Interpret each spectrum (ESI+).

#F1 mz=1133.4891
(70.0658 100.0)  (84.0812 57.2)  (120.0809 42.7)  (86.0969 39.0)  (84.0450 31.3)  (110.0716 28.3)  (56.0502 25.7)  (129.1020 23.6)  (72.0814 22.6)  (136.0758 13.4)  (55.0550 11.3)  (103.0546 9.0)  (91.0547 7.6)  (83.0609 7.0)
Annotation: No confident match or formula. RT 5.8 min.

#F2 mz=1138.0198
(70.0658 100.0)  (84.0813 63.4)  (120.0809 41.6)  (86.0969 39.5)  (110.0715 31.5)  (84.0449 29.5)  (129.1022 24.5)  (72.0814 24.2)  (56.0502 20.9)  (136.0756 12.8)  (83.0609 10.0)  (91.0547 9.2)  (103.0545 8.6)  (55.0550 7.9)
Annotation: No confident match or formula. RT 5.8 min.

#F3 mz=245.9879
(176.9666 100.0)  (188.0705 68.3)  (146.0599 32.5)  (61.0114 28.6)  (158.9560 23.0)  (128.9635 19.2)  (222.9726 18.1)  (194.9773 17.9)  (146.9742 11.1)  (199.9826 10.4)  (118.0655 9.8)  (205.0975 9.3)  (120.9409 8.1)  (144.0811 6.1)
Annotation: Neutral losses: CH2O2 to 199.9826. RT 4.7 min.

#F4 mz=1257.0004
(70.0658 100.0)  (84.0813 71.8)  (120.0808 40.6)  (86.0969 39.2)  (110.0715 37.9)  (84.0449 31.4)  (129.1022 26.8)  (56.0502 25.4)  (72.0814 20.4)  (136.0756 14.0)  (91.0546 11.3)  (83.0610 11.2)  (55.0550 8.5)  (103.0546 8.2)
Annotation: Not annotated. RT 5.8 min.

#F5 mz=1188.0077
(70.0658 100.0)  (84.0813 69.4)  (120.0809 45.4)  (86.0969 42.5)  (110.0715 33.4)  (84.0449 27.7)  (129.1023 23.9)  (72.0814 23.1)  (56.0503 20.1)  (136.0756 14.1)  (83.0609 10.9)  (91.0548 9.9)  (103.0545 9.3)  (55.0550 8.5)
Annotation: Not annotated. RT 5.7 min.

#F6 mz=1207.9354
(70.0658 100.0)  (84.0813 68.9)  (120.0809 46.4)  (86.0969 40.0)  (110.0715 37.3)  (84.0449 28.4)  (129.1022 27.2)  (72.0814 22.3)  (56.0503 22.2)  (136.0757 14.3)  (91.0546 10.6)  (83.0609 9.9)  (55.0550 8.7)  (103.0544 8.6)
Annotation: No annotation. RT 5.7 min.

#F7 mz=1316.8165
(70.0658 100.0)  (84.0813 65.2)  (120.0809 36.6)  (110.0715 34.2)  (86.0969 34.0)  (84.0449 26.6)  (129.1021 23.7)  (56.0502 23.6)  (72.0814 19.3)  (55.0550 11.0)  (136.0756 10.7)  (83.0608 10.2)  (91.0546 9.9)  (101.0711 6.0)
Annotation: Unassigned. RT 5.7 min.

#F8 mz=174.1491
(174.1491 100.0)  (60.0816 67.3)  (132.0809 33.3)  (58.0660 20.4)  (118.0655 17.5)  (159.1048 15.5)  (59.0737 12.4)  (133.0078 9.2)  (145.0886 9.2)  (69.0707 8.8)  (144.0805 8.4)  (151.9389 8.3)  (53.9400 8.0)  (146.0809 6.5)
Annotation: Composition C9H20NO2+; not identified further. RT 2.7 min.

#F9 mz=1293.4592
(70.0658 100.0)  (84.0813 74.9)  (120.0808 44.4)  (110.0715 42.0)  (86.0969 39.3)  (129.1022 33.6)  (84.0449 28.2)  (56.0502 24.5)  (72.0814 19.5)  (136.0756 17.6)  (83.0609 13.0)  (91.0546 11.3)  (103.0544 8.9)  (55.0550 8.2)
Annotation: No annotation. RT 5.8 min.

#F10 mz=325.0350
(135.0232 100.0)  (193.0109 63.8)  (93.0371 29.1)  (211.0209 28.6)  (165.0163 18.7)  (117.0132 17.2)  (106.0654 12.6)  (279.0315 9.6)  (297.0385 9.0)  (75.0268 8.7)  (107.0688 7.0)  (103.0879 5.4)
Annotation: Formula candidates: C12H14NaO7S+ (score 0.37, explains 71%). RT 4.7 min.

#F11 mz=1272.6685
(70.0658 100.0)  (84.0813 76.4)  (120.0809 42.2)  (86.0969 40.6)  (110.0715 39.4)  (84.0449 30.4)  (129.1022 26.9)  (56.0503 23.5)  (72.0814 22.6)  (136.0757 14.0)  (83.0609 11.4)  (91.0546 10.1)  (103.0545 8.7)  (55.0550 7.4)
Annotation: Unassigned. RT 5.7 min.

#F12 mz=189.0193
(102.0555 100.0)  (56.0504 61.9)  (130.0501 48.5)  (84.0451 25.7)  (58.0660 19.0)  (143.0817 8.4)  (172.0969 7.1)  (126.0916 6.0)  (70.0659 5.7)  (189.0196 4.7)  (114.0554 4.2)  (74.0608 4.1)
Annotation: Composition C5H10NaO4S+; not identified further. Another ion of the same compound would help confirm this. Much of the strong signal is not assigned to this ion. RT 1.2 min.

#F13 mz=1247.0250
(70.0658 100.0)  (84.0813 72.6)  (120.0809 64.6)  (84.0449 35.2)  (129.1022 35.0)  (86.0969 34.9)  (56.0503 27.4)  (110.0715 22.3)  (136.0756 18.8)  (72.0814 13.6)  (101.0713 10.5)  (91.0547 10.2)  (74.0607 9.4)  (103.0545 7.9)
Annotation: No annotation. RT 5.7 min.

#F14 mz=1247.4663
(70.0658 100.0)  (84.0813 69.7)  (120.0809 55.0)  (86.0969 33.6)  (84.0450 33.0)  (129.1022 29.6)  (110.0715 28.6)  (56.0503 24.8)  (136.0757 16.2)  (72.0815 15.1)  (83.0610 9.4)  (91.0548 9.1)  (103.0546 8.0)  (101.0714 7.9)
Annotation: No annotation. RT 5.7 min.

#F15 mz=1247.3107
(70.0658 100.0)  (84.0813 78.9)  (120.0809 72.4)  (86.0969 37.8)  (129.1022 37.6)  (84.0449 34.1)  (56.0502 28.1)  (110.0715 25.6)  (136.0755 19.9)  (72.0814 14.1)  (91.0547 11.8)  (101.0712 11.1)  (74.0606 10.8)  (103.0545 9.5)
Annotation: Not annotated. RT 5.7 min.

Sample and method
Organism: Mus musculus
Acquired on: Q Exactive
Preparation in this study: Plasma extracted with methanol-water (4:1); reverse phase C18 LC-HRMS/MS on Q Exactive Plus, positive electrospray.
Extract: methanol-water (4:1)
Treatment: antibiotics
Material: blood plasma
Method: C18 positive, Q Exactive Plus
Strain: C57Bl/6j
Health: healthy
Data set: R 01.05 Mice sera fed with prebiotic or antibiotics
Keywords: C57Bl/6, Mice, plasma
